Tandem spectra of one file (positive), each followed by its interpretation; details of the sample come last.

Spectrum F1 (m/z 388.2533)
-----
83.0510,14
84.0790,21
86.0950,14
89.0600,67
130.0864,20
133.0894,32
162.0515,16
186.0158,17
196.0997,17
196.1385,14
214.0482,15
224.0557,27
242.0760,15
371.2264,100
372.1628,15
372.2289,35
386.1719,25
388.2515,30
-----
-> Tentative composition C16H38NO9+. Observed at 2.4 min.

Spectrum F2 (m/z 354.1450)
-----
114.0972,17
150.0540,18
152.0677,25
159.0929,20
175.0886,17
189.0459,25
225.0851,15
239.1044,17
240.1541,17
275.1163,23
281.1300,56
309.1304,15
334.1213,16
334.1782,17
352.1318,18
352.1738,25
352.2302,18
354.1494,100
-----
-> No confident match or formula. Observed at 2.4 min.

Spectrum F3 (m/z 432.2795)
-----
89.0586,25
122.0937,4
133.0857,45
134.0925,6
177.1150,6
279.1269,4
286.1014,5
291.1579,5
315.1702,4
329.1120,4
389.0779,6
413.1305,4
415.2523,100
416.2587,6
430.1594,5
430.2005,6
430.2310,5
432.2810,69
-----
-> Neutral losses: NH3 to 415.2523. Fragments with one fitting formula: 133.0857 C6H13O3+, 89.0586 C4H9O2+. Often a marker: 133.0857 (polyethylene glycol unit), 89.0586 (polyethylene glycol unit); isomers are possible. Observed at 2.5 min.

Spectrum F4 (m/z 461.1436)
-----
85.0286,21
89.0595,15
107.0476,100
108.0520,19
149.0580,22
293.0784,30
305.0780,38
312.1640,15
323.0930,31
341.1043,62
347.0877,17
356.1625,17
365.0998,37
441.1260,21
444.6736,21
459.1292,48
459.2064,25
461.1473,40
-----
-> Fragments with one fitting formula: 89.0595 C4H9O2+, 85.0286 C4H5O2+. Often a marker: 89.0595 (polyethylene glycol unit); isomers are possible. Observed at 2.7 min.

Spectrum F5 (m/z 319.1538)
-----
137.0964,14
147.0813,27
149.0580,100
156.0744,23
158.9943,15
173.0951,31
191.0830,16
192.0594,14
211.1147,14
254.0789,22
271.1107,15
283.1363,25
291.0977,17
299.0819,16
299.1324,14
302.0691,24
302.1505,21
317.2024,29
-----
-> Tentative composition C18H23O5+. Much of the strong signal is not assigned to this ion. Observed at 2.5 min.

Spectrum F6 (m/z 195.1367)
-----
79.0546,13 = C6H7+
93.0679,9
107.0499,3
125.0624,4
126.0520,3
131.0855,4
133.1004,13 = C10H13+
135.0449,3
135.0866,4
135.1162,100 = C10H15+
136.1187,8
139.0665,3
153.0558,3
153.0899,4
155.9739,5
164.0739,3
177.1244,9
195.1357,28 = precursor
-----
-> Tentative composition C12H19O2+. Another ion of the same compound would help confirm this. Observed at 2.6 min.

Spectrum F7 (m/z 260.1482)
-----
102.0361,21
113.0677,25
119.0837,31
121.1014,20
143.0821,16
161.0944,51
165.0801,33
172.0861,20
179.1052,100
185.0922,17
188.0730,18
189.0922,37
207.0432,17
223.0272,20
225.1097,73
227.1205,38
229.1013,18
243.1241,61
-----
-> Tentative composition C12H22NO5+. Much of the strong signal is not assigned to this ion. Observed at 2.7 min.

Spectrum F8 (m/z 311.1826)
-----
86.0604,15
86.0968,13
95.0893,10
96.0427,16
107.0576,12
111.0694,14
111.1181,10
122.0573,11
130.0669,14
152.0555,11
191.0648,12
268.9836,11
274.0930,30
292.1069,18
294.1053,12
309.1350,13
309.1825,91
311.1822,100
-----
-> Fragments with one fitting formula: 86.0968 C5H12N+, 86.0604 C4H8NO+. Observed at 2.6 min.

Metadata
Species: Mus musculus
MS platform: Bruker impact HD (Q-TOF)
Preparation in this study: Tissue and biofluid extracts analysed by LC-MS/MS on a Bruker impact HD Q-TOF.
Sample: time: embryonic day 17.5
Study: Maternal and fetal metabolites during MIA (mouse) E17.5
